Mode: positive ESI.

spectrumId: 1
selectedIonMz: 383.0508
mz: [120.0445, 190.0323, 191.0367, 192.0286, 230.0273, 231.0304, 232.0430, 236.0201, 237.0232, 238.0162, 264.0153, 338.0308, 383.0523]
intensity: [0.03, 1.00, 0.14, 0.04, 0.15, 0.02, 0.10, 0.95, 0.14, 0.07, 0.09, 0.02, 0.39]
ion: [null, null, null, null, "C12H8NO2S+", null, "C12H10NO2S+", "C11H10NOS2+", null, null, "C12H10NO2S2+", null, "C19H15N2O3S2+ precursor"]
Interpretation: Ion C19H15N2O3S2+, likely [M+H]+ of C19H14N2O3S2; structure open. Estimated probability 0.87. RT 1445 s.
Candidates for C19H14N2O3S2 [M+H]+, with the chance of each: O=C1N=C(c2ccccc2O)SC1Cc1csc(-c2ccccc2O)n1 (in silico) (0.08) | O=C1N=C(c2ccc(O)cc2)SC1Cc1csc(-c2ccc(O)cc2)n1 (in silico) (0.03) | other (0.89)

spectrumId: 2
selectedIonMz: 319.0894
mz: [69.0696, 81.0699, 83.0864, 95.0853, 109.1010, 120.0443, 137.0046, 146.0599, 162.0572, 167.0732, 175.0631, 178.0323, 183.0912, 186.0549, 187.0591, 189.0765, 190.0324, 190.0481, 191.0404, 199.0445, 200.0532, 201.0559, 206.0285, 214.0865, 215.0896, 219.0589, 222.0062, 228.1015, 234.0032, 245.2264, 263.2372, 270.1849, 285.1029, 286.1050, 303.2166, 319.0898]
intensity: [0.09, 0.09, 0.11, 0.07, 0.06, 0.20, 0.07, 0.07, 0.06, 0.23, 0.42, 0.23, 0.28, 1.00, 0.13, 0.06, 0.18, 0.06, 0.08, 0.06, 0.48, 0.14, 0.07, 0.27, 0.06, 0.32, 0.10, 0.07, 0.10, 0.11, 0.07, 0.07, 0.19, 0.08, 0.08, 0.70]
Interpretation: Losses from the precursor: H2S to 285.1029. Small ions: 109.1010 C8H13+, 95.0853 C7H11+, 81.0699 C6H9+, 69.0696 C5H9+. No confident formula. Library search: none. RT 1461 s.

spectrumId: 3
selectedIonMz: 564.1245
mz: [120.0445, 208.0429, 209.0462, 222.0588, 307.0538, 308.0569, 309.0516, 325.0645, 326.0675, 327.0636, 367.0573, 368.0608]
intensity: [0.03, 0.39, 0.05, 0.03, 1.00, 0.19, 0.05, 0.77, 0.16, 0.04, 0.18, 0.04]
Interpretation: Formula candidates: C28H26N3O6S2+ 0.16. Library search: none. RT 1422 s.

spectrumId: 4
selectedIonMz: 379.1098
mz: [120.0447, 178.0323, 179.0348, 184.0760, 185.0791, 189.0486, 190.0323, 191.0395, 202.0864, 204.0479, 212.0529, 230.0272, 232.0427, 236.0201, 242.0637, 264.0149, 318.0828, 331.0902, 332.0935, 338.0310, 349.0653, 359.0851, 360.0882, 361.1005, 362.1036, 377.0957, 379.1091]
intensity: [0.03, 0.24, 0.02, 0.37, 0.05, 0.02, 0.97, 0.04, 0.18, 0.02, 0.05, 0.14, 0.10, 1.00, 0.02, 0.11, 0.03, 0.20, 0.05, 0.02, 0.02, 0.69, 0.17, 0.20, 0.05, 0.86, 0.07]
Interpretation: Losses from the precursor: H2O to 361.1005. Formula candidates: C13H23N4O5S2+ 0.35. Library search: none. RT 1444 s.

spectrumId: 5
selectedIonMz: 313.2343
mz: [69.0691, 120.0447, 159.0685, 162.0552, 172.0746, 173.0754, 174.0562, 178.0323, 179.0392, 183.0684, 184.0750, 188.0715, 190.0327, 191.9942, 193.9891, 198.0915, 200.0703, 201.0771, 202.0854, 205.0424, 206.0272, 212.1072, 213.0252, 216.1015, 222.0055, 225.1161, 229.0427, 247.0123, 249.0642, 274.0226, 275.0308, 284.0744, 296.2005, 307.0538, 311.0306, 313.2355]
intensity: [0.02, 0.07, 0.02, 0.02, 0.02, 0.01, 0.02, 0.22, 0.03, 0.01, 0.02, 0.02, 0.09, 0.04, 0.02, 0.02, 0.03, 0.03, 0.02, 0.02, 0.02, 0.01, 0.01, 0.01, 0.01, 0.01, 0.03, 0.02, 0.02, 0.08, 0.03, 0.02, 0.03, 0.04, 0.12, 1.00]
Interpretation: The ion is C16H34NaO4+. Another ion of the same compound would help confirm this. RT 1416 s.

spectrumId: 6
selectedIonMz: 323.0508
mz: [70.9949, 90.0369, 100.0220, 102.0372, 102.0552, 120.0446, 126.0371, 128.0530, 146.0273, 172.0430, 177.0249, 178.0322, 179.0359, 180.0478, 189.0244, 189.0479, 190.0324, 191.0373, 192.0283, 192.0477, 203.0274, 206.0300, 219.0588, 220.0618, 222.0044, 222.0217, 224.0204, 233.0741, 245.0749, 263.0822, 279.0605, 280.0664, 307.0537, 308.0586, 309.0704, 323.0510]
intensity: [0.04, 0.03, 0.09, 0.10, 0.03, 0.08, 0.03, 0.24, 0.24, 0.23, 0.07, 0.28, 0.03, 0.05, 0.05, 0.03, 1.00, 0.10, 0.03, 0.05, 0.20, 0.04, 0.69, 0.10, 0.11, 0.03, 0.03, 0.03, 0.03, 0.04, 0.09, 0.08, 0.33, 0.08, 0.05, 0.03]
ion: [null, null, "C4H6NS+", "C4H8NS+", null, "C7H6NO+", null, "C6H10NS+", "C5H8NO2S+", "C7H10NO2S+", null, "C9H8NOS+", null, "C9H10NOS+", null, null, null, null, null, "C10H10NOS+", "C10H7N2OS+", null, "C11H11N2OS+", null, "C10H8NOS2+", null, null, null, null, null, null, null, null, null, null, "C14H15N2O3S2+ precursor"]
Interpretation: [M+H]+ of C14H14N2O3S2; a weak lead is CN1C(C(=O)O)CSC1c1csc(-c2ccccc2O)n1 or something close to it. Estimated probability 0.51. RT 1438 s.
Candidates for C14H14N2O3S2 [M+H]+, with the chance of each: CN1C(C(=O)O)CSC1c1csc(-c2ccccc2O)n1 (0.27) | other (0.73)

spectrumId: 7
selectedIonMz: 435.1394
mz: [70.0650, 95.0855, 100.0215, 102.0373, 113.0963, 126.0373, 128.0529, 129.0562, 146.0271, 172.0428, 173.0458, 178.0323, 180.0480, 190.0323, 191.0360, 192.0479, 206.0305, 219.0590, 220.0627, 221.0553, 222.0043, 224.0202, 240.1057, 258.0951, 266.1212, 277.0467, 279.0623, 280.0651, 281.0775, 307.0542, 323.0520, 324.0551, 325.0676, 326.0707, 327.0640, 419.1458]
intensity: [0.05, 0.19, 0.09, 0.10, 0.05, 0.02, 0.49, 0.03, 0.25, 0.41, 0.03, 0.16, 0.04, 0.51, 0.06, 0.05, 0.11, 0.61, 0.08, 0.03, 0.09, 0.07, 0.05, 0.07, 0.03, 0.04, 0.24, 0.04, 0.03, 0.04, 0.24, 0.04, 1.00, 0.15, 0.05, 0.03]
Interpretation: Small ions: 95.0855 C7H11+, 70.0650 C4H8N+. Formula candidates: C21H27N2O4S2+ 0.24. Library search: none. RT 1441 s.

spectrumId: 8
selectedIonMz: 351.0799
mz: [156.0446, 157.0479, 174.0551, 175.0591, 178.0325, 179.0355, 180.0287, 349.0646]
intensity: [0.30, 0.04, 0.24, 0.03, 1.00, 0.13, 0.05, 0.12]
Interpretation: Formula candidates: C13H16N2NaO8+ 0.18. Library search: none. RT 1419 s.

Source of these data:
Organism or sample type: Pseudomonas aeruginosa
Mass spectrometer: maXis
Study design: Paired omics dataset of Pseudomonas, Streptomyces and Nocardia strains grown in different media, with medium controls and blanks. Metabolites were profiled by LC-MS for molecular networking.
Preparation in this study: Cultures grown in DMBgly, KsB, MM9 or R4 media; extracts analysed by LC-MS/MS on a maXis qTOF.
Medium: DMBgly
Strain: TUEPA
Data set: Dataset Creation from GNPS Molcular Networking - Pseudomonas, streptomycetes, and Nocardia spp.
